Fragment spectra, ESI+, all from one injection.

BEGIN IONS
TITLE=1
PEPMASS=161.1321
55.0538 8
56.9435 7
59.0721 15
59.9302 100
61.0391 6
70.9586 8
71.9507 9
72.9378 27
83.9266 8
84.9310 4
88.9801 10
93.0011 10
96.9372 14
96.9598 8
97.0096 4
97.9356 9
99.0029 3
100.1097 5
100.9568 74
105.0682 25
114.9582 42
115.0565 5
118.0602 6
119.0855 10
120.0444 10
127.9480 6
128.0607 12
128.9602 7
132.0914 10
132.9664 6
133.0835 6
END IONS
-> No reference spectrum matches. No formula scored well. Neutral losses: C3H6 to 119.0855, C4H8 to 105.0682. Small ions: 119.0855 C9H11+, 55.0538 C4H7+.

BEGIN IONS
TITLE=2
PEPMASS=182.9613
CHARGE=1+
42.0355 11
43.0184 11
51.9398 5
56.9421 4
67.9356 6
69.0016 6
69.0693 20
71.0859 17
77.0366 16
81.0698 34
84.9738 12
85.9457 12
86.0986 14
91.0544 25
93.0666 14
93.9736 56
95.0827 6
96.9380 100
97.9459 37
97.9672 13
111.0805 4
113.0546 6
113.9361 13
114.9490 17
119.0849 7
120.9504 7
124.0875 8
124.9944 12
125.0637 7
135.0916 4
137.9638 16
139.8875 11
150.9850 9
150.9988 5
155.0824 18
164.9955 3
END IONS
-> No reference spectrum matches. No formula scored well. Small ions: 43.0184 C2H3O+.

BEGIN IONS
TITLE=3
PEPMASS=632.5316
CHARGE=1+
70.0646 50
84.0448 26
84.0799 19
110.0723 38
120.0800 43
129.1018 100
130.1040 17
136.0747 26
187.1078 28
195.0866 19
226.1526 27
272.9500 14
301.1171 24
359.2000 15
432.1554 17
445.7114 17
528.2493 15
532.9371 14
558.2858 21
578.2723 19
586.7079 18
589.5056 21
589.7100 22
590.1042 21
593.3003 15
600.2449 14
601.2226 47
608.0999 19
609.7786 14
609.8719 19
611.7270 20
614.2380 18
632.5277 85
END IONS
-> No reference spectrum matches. No formula scored well. Small ions: 84.0799 C5H10N+, 84.0448 C4H6NO+, 70.0646 C4H8N+. Often a marker: 84.0799 (lysine or pipecolate immonium), 84.0448 (glutamate or glutamine fragment), 70.0646 (proline immonium); isomers are possible.

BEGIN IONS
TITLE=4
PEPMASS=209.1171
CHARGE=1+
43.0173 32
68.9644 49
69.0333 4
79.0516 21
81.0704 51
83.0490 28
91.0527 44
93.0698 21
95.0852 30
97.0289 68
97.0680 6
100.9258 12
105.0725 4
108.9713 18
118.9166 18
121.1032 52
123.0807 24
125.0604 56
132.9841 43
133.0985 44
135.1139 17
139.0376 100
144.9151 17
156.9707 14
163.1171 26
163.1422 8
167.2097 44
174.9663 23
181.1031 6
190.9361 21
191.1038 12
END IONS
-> Fragments: 139.0376 C7H7O3+, 97.0289 C5H5O2+. The ion is C12H17O3+.

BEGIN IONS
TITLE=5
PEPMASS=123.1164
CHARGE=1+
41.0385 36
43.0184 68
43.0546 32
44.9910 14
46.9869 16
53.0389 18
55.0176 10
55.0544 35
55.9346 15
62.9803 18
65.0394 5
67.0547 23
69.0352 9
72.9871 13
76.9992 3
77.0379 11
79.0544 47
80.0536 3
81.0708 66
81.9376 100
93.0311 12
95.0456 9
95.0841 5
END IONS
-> Best ion formula, uncertain: C9H15+.

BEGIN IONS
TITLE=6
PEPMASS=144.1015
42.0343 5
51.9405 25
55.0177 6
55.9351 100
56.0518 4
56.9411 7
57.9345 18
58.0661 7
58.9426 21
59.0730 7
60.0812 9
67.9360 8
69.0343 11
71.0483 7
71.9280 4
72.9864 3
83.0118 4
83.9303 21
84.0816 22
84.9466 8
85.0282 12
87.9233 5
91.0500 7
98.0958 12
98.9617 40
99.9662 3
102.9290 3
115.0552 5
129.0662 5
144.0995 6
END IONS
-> The ion is C7H14NO2+. Some main peaks are unassigned, so the spectrum may be mixed.

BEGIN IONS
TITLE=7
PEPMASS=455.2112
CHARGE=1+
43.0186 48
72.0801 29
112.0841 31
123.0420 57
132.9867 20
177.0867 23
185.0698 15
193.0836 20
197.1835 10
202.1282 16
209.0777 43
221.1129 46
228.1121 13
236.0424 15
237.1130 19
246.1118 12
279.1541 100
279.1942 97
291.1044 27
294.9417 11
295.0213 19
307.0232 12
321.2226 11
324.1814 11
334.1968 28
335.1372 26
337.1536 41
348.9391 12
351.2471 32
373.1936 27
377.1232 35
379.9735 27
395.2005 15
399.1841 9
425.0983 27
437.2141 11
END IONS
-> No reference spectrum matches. No formula scored well. Small ions: 72.0801 C4H10N+, 43.0186 C2H3O+.

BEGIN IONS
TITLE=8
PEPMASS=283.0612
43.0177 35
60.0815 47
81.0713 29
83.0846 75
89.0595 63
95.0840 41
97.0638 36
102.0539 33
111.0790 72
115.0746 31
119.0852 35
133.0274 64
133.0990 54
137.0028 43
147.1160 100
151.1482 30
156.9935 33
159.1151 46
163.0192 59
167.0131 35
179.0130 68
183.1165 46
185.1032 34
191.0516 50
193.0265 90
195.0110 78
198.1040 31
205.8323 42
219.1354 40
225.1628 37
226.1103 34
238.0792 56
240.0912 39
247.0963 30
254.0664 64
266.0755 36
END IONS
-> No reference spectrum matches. No formula scored well. Neutral losses: C6H10O4 to 137.0028. Small ions: 119.0852 C9H11+, 89.0595 C4H9O2+, 83.0846 C6H11+, 60.0815 C3H10N+, 43.0177 C2H3O+. Often a marker: 89.0595 (polyethylene glycol unit); isomers are possible.

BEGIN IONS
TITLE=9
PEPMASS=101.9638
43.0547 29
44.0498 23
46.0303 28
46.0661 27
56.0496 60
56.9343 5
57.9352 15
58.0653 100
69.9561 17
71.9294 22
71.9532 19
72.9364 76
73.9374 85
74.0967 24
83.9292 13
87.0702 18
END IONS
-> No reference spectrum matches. No formula scored well. Neutral losses: CH2O to 71.9532.

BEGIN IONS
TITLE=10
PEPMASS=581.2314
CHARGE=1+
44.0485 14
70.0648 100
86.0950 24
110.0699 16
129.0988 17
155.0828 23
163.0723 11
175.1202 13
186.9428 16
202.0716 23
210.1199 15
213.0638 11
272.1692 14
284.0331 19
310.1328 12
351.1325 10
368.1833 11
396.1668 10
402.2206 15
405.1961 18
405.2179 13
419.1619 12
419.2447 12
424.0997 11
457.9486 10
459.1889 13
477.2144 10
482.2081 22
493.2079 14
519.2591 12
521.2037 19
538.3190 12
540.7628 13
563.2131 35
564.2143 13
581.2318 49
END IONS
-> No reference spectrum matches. No formula scored well. Neutral losses: C6H8O6 to 405.1961. Small ions: 70.0648 C4H8N+, 44.0485 C2H6N+. Often a marker: 70.0648 (proline immonium); isomers are possible.

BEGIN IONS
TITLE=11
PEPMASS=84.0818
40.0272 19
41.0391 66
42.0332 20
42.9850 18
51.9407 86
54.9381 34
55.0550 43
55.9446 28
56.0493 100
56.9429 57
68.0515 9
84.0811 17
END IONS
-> Likely formula C5H9N ([M+H]+, ion C5H10N+).

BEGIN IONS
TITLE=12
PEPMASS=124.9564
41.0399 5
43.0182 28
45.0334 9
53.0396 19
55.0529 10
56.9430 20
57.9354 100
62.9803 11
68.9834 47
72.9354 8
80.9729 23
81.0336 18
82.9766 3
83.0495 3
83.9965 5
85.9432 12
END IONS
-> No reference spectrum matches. No formula scored well.

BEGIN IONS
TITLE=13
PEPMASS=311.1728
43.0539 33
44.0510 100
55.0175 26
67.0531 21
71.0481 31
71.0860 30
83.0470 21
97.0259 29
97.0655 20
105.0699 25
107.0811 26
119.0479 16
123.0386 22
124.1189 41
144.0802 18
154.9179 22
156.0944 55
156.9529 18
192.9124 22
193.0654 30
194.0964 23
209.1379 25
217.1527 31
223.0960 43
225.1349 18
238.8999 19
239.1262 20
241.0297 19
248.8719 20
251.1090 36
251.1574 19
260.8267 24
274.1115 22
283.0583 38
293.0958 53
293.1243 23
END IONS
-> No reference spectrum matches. No formula scored well. Small ions: 144.0802 C10H10N+, 107.0811 C3H11N2O2+, 105.0699 C8H9+, 97.0655 C6H9O+, 71.0860 C5H11+, 55.0175 C3H3O+, 43.0539 C3H7+.

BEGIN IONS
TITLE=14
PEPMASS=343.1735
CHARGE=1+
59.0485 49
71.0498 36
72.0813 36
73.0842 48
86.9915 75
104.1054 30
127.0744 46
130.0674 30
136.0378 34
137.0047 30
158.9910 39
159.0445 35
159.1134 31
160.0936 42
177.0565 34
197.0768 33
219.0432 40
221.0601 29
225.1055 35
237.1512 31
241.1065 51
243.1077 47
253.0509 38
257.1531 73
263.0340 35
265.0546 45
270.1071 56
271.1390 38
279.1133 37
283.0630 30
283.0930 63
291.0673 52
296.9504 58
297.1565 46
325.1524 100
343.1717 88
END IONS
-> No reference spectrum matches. No formula scored well. Small ions: 72.0813 C4H10N+, 71.0498 C4H7O+, 59.0485 C3H7O+.

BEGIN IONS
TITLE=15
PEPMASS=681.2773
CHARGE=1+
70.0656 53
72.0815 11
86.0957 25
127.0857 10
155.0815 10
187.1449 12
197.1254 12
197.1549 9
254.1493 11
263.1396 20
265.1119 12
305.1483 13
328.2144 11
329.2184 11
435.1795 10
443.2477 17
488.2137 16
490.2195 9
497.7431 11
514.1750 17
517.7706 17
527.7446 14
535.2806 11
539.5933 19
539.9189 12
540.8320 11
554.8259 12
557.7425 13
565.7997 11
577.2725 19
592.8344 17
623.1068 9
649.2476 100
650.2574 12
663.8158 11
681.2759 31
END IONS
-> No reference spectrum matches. No formula scored well. Neutral losses: CH4O to 649.2476. Small ions: 86.0957 C5H12N+, 72.0815 C4H10N+, 70.0656 C4H8N+. Often a marker: 86.0957 (leucine or isoleucine immonium), 70.0656 (proline immonium); isomers are possible.

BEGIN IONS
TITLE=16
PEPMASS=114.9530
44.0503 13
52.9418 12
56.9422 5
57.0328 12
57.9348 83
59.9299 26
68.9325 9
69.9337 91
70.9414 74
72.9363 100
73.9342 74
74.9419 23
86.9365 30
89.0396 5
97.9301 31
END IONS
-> Likely inorganic or metal-containing ion. Confidence 0.80.

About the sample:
Organism or sample type: Homo sapiens
Mass spectrometer: 6545 Q-TOF LC/MS
Data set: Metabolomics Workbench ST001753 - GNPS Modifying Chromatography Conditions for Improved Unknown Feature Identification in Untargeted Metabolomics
Tags: GNPS
